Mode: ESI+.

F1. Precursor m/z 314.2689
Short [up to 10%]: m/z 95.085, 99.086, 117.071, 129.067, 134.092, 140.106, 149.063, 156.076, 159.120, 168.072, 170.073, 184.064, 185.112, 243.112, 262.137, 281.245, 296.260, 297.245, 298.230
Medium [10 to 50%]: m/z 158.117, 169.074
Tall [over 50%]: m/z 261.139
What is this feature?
The ion is C18H36NO3+. Some main peaks are unassigned, so the spectrum may be mixed. Observed at 3.3 min.

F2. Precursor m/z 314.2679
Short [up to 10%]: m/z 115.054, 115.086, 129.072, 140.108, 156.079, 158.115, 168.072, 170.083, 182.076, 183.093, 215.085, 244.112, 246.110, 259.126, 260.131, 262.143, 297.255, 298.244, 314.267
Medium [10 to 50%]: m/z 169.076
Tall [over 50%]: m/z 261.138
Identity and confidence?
The ion is C18H36NO3+. A better scan would help confirm this. Some main peaks are unassigned, so the spectrum may be mixed. Observed at 3.3 min.

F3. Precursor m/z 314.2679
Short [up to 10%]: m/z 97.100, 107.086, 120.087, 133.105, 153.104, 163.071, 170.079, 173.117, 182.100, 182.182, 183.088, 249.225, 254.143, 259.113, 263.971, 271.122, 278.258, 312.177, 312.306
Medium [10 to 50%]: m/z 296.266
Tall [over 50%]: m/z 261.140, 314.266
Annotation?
Tentative composition C18H36NO3+. Some main peaks are unassigned, so the spectrum may be mixed. Observed at 3.3 min.

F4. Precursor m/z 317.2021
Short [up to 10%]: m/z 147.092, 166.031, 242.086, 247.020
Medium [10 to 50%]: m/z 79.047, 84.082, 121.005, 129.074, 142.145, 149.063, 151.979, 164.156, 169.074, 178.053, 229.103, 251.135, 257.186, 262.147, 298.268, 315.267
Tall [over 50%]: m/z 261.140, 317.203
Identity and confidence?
Candidate ion formulas, none certain: C22H25N2+ (32% of fragment height). Mass differences fit C4H8 to 261.140. Observed at 3.3 min.

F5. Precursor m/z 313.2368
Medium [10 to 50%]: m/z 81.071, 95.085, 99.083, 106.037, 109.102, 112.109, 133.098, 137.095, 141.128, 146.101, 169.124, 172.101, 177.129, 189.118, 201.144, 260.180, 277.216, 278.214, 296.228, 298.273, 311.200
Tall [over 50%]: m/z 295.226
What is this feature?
The ion is C18H33O4+. Some main peaks are unassigned, so the spectrum may be mixed. Observed at 3.4 min.

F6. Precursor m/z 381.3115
Short [up to 10%]: m/z 84.080 [C5H10N+], 125.094, 147.078, 163.109, 165.091 [C10H13O2+], 176.124, 187.111 [C13H15O+], 267.085, 276.200, 361.274, 379.209
Medium [10 to 50%]: m/z 135.079, 149.095 [C10H13O+], 151.076 [C9H11O2+], 163.077, 275.198, 292.221, 346.273 [C22H36NO2+ (H2O + NH3 lost)], 364.306 [C22H40N2O2+•], 379.250, 381.309
Tall [over 50%]: m/z 363.300 [C22H39N2O2+ (H2O lost)]
What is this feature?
Tentative composition C22H41N2O3+. Observed at 3.4 min.

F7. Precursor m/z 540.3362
Medium [10 to 50%]: m/z 78.047 [C6H6+•], 107.089, 109.105, 137.059 [C8H9O2+], 145.067, 148.126, 149.028, 166.052 [C5H12NO3S+], 167.049 [C12H7O+], 211.047 [C9H9NO5+•], 223.140, 239.102, 256.003 [C10H8O6S+•], 321.253, 360.659, 440.313 [C28H42NO3+], 458.322, 505.316, 506.316, 540.339 [C29H50NO6S+ (precursor)]
Tall [over 50%]: m/z 504.313 [C29H46NO4S+ (2 H2O lost)], 522.324 [C29H48NO5S+ (H2O lost)]
Which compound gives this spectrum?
Tentative composition C29H50NO6S+. Likely class: Steroids and steroid derivatives. Observed at 3.4 min.
Chance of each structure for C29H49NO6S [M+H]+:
  CC(CCC(=O)N1CCCC(S(=O)(=O)O)C1)C1CCC2C3CCC4CC(O)CCC4(C)C3CC(O)C12C, p=9%
  CC(CCC(=O)N1CCCC1CS(=O)(=O)O)C1CCC2C3CCC4CC(O)CCC4(C)C3CC(O)C12C, p=6%
  CC(CCC(=O)N1CCC(S(=O)(=O)O)CC1)C1CCC2C3CCC4CC(O)CCC4(C)C3CC(O)C12C, p=5%
  none of these, p=80%

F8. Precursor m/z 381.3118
Short [up to 10%]: m/z 84.081, 123.078, 131.085, 135.077, 151.077, 163.076, 163.112, 185.090, 247.206, 275.201, 292.226 [C18H30NO2+ (C4H11NO lost)], 293.231, 347.276, 361.282, 365.311, 367.330, 379.246, 379.298
Medium [10 to 50%]: m/z 346.275 [C22H36NO2+ (H2O + NH3 lost)], 364.303
Tall [over 50%]: m/z 363.301 [C22H39N2O2+ (H2O lost)], 381.312 [C22H41N2O3+ (precursor)]
Which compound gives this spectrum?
Tentative composition C22H41N2O3+. Observed at 3.4 min.

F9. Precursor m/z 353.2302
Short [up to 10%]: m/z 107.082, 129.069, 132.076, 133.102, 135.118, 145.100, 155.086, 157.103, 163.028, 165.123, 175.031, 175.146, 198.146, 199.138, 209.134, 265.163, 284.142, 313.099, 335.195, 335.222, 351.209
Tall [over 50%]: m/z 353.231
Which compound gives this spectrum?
Tentative composition C20H33O5+. A better scan would help confirm this. Observed at 3.4 min.

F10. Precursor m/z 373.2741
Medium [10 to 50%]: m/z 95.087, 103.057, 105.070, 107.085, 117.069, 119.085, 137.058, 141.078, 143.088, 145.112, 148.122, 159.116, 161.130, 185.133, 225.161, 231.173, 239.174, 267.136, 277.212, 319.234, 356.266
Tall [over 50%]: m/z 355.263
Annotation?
The ion is C24H37O3+. Observed at 3.4 min.

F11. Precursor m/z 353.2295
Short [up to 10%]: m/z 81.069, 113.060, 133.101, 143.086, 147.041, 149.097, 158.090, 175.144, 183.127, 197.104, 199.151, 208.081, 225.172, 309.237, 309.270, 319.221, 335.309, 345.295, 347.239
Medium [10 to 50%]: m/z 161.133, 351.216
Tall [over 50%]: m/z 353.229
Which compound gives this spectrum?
Tentative composition C20H33O5+. A better scan would help confirm this. Observed at 3.4 min.

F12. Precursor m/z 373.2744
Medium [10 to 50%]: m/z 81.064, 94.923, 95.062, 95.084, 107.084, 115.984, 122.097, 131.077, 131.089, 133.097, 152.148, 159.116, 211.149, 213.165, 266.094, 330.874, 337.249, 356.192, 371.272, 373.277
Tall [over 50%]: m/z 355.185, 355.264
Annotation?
Tentative composition C24H37O3+. Some main peaks are unassigned, so the spectrum may be mixed. Observed at 3.4 min.

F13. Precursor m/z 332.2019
Short [up to 10%]: m/z 87.056, 119.085 [C9H11+], 120.083, 124.072, 137.049, 149.095 [C10H13O+], 156.091, 169.084, 184.083, 213.131, 216.095, 243.211, 263.120, 263.158, 273.173, 279.228, 295.228, 304.179, 315.195
Medium [10 to 50%]: m/z 261.133
Tall [over 50%]: m/z 262.122 [C18H16NO+ (C5H10 lost)], 332.202 [C23H26NO+ (precursor)]
Annotation?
Tentatively Murrayazoline, Cc1cc2c3ccccc3n3c2c2c1OC1(C)CCC(C2C1)C3(C)C (C23H25NO, [M+H]+). Observed at 3.5 min.

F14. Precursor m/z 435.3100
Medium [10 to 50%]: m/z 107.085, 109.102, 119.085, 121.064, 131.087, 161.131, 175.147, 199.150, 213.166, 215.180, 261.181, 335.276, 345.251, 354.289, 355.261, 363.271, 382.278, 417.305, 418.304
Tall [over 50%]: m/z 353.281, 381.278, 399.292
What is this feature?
The ion is C26H43O5+. Observed at 3.5 min.

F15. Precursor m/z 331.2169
Short [up to 10%]: m/z 156.079, 169.075 [C11H9N2+], 170.081, 259.121, 262.141, 263.145
Medium [10 to 50%]: m/z 261.139 [C18H17N2+ (C5H10 lost)]
Tall [over 50%]: m/z 331.216 [C23H27N2+ (precursor)]
Annotation?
Tentative composition C23H27N2+. Observed at 3.5 min.

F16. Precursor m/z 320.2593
Short [up to 10%]: m/z 95.086, 107.068, 117.068, 121.082, 123.082, 137.094, 163.136, 172.077, 176.139, 177.091 [C11H13O2+], 237.101, 246.223, 255.173, 275.220, 293.224
Medium [10 to 50%]: m/z 120.080 [C8H10N+], 165.090 [C10H13O2+], 203.106, 274.215 [C18H28NO+ (C2H6O lost)], 292.226 [C18H30NO2+ (C2H4 lost)], 301.180
Tall [over 50%]: m/z 320.259 [C20H34NO2+ (precursor)]
Which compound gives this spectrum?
Likely formula C20H33NO2 ([M+H]+, ion C20H34NO2+). Observed at 3.5 min.
Chance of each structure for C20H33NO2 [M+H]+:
  ethyl 4-(undecylamino)benzoate, CCCCCCCCCCCNc1ccc(C(=O)OCC)cc1, p=21%
  none of these, p=79%

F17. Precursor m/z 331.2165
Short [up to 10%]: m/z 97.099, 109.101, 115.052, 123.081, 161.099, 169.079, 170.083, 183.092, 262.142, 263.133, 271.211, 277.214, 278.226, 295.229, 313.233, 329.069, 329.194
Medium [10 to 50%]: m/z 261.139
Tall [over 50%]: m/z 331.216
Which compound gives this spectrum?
Candidate ion formulas, none certain: C23H27N2+ (35% of fragment height). Observed at 3.5 min.

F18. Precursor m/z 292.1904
Short [up to 10%]: m/z 77.038 [C6H5+], 81.072, 82.078, 84.079, 93.069 [C7H9+], 105.069 [C8H9+], 107.085 [C8H11+], 111.118, 114.092, 123.080 [C8H11O+], 156.073, 169.898, 182.151, 196.068, 201.122, 223.150, 292.188 [C17H26NO3+ (precursor)]
Medium [10 to 50%]: m/z 124.048, 135.122, 153.126 [C10H17O+], 170.154 [C10H20NO+]
Tall [over 50%]: m/z 123.044 [C7H7O2+]
What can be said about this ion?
Tentatively N-[(3,4-dihydroxyphenyl)methyl]-8-methylnon-6-enamide, CC(C)C=CCCCCC(=O)NCc1ccc(O)c(O)c1 (C17H25NO3, [M+H]+). Observed at 3.5 min.
Chance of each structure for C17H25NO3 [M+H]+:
  N-[(3,4-dihydroxyphenyl)methyl]-8-methylnon-6-enamide, CC(C)C=CCCCCC(=O)NCc1ccc(O)c(O)c1, p=57%
  none of these, p=43%

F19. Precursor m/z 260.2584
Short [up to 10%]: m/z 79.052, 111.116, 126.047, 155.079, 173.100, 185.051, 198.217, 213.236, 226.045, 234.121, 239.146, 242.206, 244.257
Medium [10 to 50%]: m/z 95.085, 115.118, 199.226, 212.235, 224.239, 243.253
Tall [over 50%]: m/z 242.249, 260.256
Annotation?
Candidate ion formulas, none certain: C15H34NO2+ (34% of fragment height). The first would be C15H33NO2 as [M+H]+. Under C15H34NO2+: assigned ions: 242.249 C15H32NO+, 111.116 C8H15+, 95.085 C7H11+. Mass differences fit H2O to 242.249. Observed at 3.5 min.

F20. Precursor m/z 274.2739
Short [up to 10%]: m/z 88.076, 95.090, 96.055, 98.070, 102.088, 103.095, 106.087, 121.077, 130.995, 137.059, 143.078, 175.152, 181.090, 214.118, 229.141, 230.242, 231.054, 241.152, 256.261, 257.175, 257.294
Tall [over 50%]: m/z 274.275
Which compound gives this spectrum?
The ion is C16H36NO2+. Observed at 3.5 min.

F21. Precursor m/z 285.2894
Short [up to 10%]: m/z 81.070 [C6H9+], 87.105, 88.074, 91.055, 93.067, 123.130, 137.130, 167.126, 171.042, 180.042, 183.175 [C12H23O+], 207.004, 230.099, 237.110, 237.150, 241.235, 254.186, 263.150, 268.264 [C17H34NO+ (NH3 lost)]
Medium [10 to 50%]: m/z 86.097 [C5H12N+], 240.231 [C15H30NO+ (C2H7N lost)]
Tall [over 50%]: m/z 285.290 [C17H37N2O+ (precursor)]
Which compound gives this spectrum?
Likely formula C17H36N2O ([M+H]+, ion C17H37N2O+). Observed at 3.5 min.

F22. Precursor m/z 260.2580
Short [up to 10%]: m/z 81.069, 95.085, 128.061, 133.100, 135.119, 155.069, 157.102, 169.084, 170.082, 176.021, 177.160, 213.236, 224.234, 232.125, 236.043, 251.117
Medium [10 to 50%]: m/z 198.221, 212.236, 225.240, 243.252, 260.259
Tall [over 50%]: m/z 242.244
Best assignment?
Tentative composition C15H34NO2+. A better scan would help confirm this. Observed at 3.5 min.

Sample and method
Organism: Homo sapiens
MS platform: maXis
Sample metadata: clinical group: healthy; method: reverse phase C18, ESI positive, maXis II; material: feces; extract: methanol-water (1:1)
Title: twin study
